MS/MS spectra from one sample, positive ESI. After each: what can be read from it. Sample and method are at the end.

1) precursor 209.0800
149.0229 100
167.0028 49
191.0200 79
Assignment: Ion formula probably C11H13O4+. A better scan would help confirm this. Some main peaks are unassigned, so the spectrum may be mixed. tR 1765 s.

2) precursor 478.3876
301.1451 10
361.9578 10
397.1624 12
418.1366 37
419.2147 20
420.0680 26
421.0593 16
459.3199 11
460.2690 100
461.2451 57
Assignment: Ion formula probably C29H52NO4+. Some main peaks are unassigned, so the spectrum may be mixed. tR 1843 s.

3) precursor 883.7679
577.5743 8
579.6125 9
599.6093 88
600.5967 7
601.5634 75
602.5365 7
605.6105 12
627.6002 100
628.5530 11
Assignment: Composition C55H104NaO6+; not identified further. A better scan would help confirm this. tR 1713 s.

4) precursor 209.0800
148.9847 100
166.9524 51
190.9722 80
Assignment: Ion formula probably C11H13O4+. Some main peaks are unassigned, so the spectrum may be mixed. tR 1726 s.

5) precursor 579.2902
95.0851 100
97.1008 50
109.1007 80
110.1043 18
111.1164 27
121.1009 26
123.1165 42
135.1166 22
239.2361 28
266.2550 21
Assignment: Formula candidates: C38H43O3S+ (74% of fragment height); C29H43N2O10+ (74% of fragment height). If right, neutral C38H42O3S, [M+H]+. Low-mass fragments fit 109.1007 C8H13+, 97.1008 C7H13+, 95.0851 C7H11+. tR 1785 s.

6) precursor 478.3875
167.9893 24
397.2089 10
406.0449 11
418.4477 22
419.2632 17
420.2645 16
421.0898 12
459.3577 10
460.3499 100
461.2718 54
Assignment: Ion formula probably C29H52NO4+. A better scan would help confirm this. Some main peaks are unassigned, so the spectrum may be mixed. tR 1758 s.

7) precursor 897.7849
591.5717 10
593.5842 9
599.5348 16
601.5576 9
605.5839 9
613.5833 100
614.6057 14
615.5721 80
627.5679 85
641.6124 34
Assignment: Ion formula probably C56H106NaO6+. A better scan would help confirm this. Estimated probability 0.81. tR 1725 s.

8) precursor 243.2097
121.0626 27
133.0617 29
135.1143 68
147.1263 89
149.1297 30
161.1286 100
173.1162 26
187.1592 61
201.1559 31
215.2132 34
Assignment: Composition C18H27+; not identified further. A better scan would help confirm this. Some main peaks are unassigned, so the spectrum may be mixed. tR 1734 s.

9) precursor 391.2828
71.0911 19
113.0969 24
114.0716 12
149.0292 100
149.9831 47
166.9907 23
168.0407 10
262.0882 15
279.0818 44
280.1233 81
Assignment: Ion formula probably C24H39O4+. A better scan would help confirm this. Some main peaks are unassigned, so the spectrum may be mixed. tR 1757 s.

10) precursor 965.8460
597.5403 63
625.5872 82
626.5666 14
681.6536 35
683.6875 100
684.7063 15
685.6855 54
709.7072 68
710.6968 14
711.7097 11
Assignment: Ion formula probably C61H114NaO6+. tR 1770 s.

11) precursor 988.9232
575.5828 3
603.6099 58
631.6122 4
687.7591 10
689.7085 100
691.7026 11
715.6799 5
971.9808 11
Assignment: Ion formula probably C63H122NO6+. tR 1792 s.

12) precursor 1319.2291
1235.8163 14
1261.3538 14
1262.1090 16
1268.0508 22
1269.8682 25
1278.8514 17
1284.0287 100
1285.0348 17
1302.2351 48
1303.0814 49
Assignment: Ion formula probably C90H160NO4+. This ion alone may not settle the call. Some main peaks are unassigned, so the spectrum may be mixed. tR 1732 s.

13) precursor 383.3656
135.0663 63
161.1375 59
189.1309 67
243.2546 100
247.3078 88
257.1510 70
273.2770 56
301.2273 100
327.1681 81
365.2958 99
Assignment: Composition C28H47+; not identified further. A better scan would help confirm this. Some main peaks are unassigned, so the spectrum may be mixed. tR 1753 s.

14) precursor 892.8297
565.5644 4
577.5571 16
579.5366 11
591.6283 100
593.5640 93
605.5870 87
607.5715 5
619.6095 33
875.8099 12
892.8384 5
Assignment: Ion formula probably C56H110NO6+. A better scan would help confirm this. Estimated probability 0.69. tR 1722 s.

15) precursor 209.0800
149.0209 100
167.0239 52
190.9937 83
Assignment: Ion formula probably C11H13O4+. A better scan would help confirm this. Some main peaks are unassigned, so the spectrum may be mixed. tR 1791 s.

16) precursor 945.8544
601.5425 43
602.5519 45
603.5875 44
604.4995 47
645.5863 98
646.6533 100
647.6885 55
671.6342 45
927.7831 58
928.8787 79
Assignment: Composition C59H113N2O6+; not identified further. This ion alone may not settle the call. tR 1713 s.

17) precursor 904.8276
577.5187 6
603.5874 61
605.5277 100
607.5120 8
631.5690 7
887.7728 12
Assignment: Ion formula probably C57H110NO6+. Some main peaks are unassigned, so the spectrum may be mixed. tR 1713 s.

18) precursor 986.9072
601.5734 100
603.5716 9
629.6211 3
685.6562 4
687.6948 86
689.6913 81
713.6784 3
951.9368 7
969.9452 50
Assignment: Ion formula probably C63H120NO6+. tR 1767 s.

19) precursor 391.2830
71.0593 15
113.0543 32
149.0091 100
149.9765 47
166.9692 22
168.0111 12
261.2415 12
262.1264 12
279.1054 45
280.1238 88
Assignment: Composition C24H39O4+; not identified further. A better scan would help confirm this. Some main peaks are unassigned, so the spectrum may be mixed. tR 1860 s.

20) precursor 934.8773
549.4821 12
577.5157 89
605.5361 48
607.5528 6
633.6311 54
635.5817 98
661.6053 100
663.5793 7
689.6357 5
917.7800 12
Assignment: Composition C59H116NO6+; not identified further. Likely class: Glycerolipids. Estimated probability 0.98. tR 1764 s.

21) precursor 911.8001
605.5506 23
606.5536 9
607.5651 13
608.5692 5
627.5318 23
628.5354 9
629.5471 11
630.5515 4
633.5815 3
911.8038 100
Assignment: Likely formula C57H108O6 ([M+Na]+, ion C57H108NaO6+). Likely class: Glycerolipids. Estimated probability 0.87. tR 1738 s.

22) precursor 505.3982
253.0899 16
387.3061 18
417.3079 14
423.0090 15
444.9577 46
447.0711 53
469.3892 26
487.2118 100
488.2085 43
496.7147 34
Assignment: Ion formula probably C30H53N2O4+. A better scan would help confirm this. tR 1804 s.

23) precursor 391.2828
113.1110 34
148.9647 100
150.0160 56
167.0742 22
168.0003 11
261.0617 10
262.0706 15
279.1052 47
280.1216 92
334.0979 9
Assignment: Composition C24H39O4+; not identified further. A better scan would help confirm this. Some main peaks are unassigned, so the spectrum may be mixed. tR 1807 s.

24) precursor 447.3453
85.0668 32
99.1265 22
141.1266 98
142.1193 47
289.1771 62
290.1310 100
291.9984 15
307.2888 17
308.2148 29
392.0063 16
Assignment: Ion formula probably C28H47O4+. Some main peaks are unassigned, so the spectrum may be mixed. tR 1830 s.

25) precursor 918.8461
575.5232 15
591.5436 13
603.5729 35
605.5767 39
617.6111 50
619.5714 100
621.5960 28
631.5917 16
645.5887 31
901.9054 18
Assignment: Composition C58H112NO6+; not identified further. tR 1727 s.

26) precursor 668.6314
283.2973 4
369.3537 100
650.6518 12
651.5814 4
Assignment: Composition C45H82NO2+; not identified further. A better scan would help confirm this. tR 1732 s.

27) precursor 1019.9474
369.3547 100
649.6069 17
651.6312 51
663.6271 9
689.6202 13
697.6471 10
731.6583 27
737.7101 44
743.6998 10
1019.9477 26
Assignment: Ion formula probably C72H123O2+. A better scan would help confirm this. tR 1734 s.

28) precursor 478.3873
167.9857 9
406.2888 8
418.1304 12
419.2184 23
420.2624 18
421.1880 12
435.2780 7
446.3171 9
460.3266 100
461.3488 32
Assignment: Ion formula probably C29H52NO4+. A better scan would help confirm this. Some main peaks are unassigned, so the spectrum may be mixed. tR 1799 s.

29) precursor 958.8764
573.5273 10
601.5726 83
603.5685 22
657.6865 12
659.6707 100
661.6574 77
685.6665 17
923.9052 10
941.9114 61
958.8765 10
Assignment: Likely formula C61H112O6 ([M+NH4]+, ion C61H116NO6+). Likely class: Glycerolipids. Estimated probability 0.78. tR 1746 s.

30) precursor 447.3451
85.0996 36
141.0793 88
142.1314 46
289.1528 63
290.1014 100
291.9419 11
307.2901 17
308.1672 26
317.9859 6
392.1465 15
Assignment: Ion formula probably C28H47O4+. Some main peaks are unassigned, so the spectrum may be mixed. tR 1752 s.

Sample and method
MS platform: LTQ Velos ETD
Study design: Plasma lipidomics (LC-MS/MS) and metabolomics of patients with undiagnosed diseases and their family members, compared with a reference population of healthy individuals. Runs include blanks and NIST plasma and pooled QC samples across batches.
Run type: pooled QC
Method: LC-MS/MS lipidomics, positive mode
Study: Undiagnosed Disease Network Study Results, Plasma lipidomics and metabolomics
